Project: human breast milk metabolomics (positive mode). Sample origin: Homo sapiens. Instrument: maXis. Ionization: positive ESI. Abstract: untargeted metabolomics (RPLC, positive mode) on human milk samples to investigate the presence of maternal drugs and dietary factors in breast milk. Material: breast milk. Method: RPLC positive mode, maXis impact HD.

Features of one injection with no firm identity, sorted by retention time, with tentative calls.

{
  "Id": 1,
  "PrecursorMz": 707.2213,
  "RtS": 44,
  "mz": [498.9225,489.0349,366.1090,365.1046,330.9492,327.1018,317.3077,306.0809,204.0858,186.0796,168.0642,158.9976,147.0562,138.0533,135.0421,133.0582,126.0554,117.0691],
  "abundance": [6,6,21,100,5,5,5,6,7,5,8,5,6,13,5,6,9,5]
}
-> Ion formula probably C24H44NaO22+. This scan alone may not settle the call. Confidence 0.78.

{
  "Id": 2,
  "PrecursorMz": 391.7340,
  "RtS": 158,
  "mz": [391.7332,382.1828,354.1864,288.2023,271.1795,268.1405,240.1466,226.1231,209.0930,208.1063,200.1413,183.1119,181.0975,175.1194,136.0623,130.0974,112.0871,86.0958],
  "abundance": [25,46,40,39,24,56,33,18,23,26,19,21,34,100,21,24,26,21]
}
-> Small ions: 86.0958 C5H12N+.

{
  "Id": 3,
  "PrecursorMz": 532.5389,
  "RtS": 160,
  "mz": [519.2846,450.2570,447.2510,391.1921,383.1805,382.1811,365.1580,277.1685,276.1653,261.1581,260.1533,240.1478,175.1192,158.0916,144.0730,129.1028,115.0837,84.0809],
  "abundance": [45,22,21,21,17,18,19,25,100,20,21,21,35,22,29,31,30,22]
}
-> Small ions: 84.0809 C5H10N+.

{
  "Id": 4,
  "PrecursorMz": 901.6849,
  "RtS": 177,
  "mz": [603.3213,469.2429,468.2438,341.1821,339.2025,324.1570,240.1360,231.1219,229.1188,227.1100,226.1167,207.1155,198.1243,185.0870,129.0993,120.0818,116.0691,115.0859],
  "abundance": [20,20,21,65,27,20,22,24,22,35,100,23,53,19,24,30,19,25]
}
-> Small ions: 120.0818 C8H10N+, 115.0859 C5H11N2O+.

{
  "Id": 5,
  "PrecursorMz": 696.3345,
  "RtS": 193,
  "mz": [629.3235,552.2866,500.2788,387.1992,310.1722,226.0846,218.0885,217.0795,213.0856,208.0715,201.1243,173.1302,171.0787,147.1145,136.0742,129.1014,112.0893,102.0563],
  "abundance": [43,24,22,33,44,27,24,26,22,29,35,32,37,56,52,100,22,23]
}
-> Small ions: 102.0563 C4H8NO2+.

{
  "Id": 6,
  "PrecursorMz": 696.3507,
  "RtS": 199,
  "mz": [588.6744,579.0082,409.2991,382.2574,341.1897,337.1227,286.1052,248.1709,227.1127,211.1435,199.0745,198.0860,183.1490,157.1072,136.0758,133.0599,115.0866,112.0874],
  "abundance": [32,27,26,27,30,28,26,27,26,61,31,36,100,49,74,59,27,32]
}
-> Small ions: 115.0866 C5H11N2O+.

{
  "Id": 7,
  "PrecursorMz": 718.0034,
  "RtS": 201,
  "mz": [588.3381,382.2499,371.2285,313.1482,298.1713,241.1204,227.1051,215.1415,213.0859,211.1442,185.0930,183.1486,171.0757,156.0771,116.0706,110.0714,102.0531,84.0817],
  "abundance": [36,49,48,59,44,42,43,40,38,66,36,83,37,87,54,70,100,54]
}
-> Small ions: 116.0706 C5H10NO2+, 84.0817 C5H10N+.

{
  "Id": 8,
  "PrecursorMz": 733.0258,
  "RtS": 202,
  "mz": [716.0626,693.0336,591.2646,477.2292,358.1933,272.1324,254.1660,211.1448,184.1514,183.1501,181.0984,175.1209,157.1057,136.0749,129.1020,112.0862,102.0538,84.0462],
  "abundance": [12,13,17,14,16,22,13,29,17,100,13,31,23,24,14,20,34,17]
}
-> Small ions: 102.0538 C4H8NO2+, 84.0462 C4H6NO+.

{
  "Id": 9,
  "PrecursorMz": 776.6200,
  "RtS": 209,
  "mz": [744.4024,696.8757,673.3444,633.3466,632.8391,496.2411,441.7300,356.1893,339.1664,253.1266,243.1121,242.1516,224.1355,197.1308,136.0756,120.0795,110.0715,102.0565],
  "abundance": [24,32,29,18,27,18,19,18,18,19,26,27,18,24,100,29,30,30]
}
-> Small ions: 102.0565 C4H8NO2+.

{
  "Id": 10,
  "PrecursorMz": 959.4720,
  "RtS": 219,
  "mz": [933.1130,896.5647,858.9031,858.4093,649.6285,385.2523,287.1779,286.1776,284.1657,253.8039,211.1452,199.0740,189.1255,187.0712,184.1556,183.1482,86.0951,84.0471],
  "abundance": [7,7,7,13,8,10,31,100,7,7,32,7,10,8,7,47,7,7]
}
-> Small ions: 86.0951 C5H12N+.

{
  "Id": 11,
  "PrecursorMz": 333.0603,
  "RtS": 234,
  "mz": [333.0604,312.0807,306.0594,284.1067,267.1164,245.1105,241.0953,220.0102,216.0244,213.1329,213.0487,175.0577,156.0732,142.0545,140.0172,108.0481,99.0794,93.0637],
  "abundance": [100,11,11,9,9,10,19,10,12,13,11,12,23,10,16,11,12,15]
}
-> The ion is C12H14N4NaO4S+. Another ion of the same compound would help confirm this.

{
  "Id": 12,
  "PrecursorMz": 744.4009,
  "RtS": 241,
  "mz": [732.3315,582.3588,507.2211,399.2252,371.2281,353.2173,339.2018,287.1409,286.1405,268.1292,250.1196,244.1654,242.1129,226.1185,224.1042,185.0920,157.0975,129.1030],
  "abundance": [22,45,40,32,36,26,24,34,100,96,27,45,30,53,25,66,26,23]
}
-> Not annotated.

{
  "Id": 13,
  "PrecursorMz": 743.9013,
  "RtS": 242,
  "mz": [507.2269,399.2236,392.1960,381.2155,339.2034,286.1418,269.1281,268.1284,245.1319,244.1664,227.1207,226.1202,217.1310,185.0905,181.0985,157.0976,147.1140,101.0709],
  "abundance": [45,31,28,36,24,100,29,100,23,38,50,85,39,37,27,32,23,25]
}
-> Small ions: 101.0709 C4H9N2O+.

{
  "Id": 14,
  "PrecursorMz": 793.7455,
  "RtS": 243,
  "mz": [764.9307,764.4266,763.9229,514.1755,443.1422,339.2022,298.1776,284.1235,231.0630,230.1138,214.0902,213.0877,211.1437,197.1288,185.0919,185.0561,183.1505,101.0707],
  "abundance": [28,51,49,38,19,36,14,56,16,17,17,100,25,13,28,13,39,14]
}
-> Small ions: 101.0707 C4H9N2O+.

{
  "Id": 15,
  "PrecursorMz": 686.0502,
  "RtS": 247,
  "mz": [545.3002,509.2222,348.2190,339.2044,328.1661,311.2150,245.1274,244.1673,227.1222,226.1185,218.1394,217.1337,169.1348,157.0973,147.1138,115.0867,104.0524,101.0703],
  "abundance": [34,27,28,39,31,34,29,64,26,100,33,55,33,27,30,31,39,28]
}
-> Small ions: 115.0867 C5H11N2O+, 101.0703 C4H9N2O+.

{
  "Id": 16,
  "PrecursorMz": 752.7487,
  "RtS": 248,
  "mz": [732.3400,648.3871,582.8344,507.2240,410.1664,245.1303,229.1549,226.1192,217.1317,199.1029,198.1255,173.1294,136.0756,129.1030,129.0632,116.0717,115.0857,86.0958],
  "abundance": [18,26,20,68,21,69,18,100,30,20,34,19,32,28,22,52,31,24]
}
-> Small ions: 116.0717 C5H10NO2+, 115.0857 C5H11N2O+, 86.0958 C5H12N+.

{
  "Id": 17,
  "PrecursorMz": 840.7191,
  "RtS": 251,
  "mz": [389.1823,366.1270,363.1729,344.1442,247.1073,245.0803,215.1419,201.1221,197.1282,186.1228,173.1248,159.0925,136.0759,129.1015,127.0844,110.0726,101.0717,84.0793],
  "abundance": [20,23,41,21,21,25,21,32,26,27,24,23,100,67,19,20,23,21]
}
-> Small ions: 101.0717 C4H9N2O+.

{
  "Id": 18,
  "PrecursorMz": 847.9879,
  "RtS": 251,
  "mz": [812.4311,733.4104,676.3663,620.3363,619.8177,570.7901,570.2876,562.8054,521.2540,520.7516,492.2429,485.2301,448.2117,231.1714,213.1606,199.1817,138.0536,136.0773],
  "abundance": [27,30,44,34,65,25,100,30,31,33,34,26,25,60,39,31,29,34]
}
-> No annotation.

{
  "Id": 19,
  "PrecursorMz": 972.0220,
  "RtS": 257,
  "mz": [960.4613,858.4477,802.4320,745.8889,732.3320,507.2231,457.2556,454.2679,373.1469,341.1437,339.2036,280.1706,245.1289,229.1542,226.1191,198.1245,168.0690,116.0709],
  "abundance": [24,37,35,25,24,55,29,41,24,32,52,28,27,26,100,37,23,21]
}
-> Small ions: 116.0709 C5H10NO2+.

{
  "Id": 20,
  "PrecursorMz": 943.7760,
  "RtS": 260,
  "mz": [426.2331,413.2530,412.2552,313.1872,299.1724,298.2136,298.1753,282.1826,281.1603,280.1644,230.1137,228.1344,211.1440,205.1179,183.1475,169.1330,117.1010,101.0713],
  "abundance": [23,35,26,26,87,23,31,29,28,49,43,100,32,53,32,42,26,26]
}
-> Small ions: 117.1010 C5H13N2O+, 101.0713 C4H9N2O+.

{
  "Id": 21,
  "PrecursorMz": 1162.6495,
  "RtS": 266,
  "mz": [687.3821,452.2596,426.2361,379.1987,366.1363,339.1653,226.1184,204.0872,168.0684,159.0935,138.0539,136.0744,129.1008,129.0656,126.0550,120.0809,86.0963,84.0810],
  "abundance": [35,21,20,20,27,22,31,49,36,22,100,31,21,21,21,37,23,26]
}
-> Small ions: 86.0963 C5H12N+, 84.0810 C5H10N+.

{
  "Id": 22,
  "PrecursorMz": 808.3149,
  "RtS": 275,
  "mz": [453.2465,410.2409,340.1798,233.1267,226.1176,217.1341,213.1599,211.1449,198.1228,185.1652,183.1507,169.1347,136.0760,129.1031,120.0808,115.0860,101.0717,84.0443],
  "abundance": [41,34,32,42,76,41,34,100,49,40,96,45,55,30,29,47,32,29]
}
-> Small ions: 115.0860 C5H11N2O+, 101.0717 C4H9N2O+.

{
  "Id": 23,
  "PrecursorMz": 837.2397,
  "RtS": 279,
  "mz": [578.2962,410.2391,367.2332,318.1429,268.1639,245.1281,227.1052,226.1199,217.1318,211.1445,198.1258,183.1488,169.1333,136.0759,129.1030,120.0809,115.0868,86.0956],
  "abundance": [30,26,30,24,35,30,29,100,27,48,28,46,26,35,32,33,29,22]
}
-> Small ions: 115.0868 C5H11N2O+, 86.0956 C5H12N+.

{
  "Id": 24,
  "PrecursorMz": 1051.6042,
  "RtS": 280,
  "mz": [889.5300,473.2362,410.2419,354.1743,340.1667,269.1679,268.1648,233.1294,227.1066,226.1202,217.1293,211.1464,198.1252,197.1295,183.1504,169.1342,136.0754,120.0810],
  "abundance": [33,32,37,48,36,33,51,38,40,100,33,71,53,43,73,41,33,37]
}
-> No annotation.

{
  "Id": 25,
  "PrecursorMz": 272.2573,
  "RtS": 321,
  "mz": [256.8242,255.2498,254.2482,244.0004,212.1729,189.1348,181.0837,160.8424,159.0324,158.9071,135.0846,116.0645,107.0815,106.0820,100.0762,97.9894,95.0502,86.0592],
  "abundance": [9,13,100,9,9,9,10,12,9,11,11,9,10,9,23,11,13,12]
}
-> Losses from the precursor: H2O to 254.2482. Main product ions: 254.2482 C16H32NO+, 100.0762 C5H10NO+. Ion formula probably C16H34NO2+. Confidence 0.80.
